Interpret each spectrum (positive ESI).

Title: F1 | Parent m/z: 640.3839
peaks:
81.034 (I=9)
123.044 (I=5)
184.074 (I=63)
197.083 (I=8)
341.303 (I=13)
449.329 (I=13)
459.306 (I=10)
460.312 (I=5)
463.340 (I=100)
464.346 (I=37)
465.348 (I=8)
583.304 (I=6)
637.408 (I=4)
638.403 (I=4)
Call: Small ions: 123.044 C7H7O2+, 81.034 C5H5O+. No formula scored well. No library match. Retention time: 451 s.

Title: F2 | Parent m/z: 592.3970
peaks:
184.074 (I=100)
185.078 (I=10)
449.326 (I=7) "C27H45O5+"
592.400 (I=11) "C30H59NO8P+ precursor"
Call: Likely formula C30H58NO8P ([M+H]+, ion C30H59NO8P+). Class: Glycerophospholipids. Confidence 0.81. Retention time: 459 s.

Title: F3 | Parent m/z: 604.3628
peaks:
125.002 (I=6)
184.074 (I=100)
447.306 (I=5)
463.343 (I=29) "C28H47O5+"
464.348 (I=9)
Call: Tentative composition C30H55NO9P+. Confidence 0.72. Retention time: 472 s.

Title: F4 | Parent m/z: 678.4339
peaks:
184.074 (I=100)
185.076 (I=7)
341.305 (I=5) "C21H41O3+"
489.358 (I=8)
537.375 (I=11)
538.386 (I=7) "C27H57NO7P+"
678.435 (I=16) "C34H65NO10P+ precursor"
Call: Probably PS 28:1, C34H64NO10P, as [M+H]+. Confidence 0.73. Retention time: 477 s.

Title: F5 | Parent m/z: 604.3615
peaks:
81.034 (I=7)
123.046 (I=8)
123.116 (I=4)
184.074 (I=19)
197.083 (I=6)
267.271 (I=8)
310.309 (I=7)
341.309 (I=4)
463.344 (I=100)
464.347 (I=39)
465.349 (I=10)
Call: Losses from the precursor: C2H8NO4P to 463.344. Ranked ion formulas (unconfirmed): C30H55NO9P+ 0.54. Top candidate: [M+H]+ of C30H54NO9P. Under C30H55NO9P+: main product ions: 463.344 C28H47O5+, 310.309 C20H40NO+, 123.116 C9H15+, 81.034 C5H5O+. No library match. Retention time: 511 s.

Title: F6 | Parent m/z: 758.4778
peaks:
184.074 (I=100)
185.076 (I=5)
333.242 (I=10) "C21H33O3+"
617.458 (I=43) "C41H61O4+"
618.460 (I=18)
619.459 (I=4)
Call: Tentative composition C43H69NO8P+. Class: Glycerophospholipids. Confidence 0.54. Retention time: 561 s.

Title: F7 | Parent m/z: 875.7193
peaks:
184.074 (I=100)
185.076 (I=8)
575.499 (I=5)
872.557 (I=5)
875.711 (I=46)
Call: Tentative composition C49H100N2O8P+. Confidence 0.66. Retention time: 565 s.

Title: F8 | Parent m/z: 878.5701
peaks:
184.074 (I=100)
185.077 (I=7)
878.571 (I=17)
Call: Probably PC 44:12, C52H80NO8P, as [M+H]+. Confidence 0.83. Retention time: 612 s.

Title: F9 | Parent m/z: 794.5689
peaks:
81.069 (I=5) "C6H9+"
135.117 (I=6) "C10H15+"
137.132 (I=7) "C10H17+"
146.981 (I=4)
149.134 (I=6)
184.073 (I=100)
185.080 (I=7) "C9H13O4+"
192.049 (I=20)
193.053 (I=4)
331.266 (I=5)
405.301 (I=22) "C25H41O4+"
406.307 (I=9)
485.267 (I=7) "C25H42O7P+"
653.551 (I=8) "C43H73O4+"
654.555 (I=7) "C39H77NO4P+"
741.452 (I=6)
791.563 (I=4)
792.615 (I=6)
794.570 (I=9) "C45H81NO8P+ precursor"
Call: Tentative composition C45H81NO8P+. Confidence 0.89. Retention time: 628 s.

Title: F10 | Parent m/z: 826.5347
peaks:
146.982 (I=16) "C2H5NaO4P+"
184.073 (I=100)
185.077 (I=10)
341.307 (I=8) "C21H41O3+"
621.489 (I=5) "C41H65O4+"
643.469 (I=36)
644.476 (I=18)
645.484 (I=4)
649.515 (I=6)
650.520 (I=5)
687.628 (I=13)
767.462 (I=26) "C43H69NaO8P+ loss of C3H9N"
768.464 (I=11)
826.536 (I=34) "C46H78NNaO8P+ precursor"
Call: Tentative composition C46H78NNaO8P+. Another ion of the same compound would help confirm this. Confidence 0.85. Retention time: 629 s.

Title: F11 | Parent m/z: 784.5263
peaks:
146.982 (I=8) "C2H5NaO4P+"
184.074 (I=100)
185.077 (I=12)
186.077 (I=4)
579.474 (I=5)
601.460 (I=16)
602.466 (I=8)
645.486 (I=7)
725.451 (I=39) "C41H67NaO7P+ loss of C3H9N"
726.458 (I=14) "C41H68NaO7P+•"
743.461 (I=5)
782.470 (I=4)
782.571 (I=8)
784.525 (I=23) "C44H76NNaO7P+ precursor"
Call: Tentative composition C44H76NNaO7P+. Confidence 0.57. Retention time: 636 s.

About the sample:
Source given for the study: food metagenome
Acquired on: maXis
Preparation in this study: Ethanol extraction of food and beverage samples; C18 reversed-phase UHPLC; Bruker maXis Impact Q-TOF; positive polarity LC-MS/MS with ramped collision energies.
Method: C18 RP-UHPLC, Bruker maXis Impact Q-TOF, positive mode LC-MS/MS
Extract: ethanol
Material: food and beverage
Dataset: Global Foodomics dataset 3500
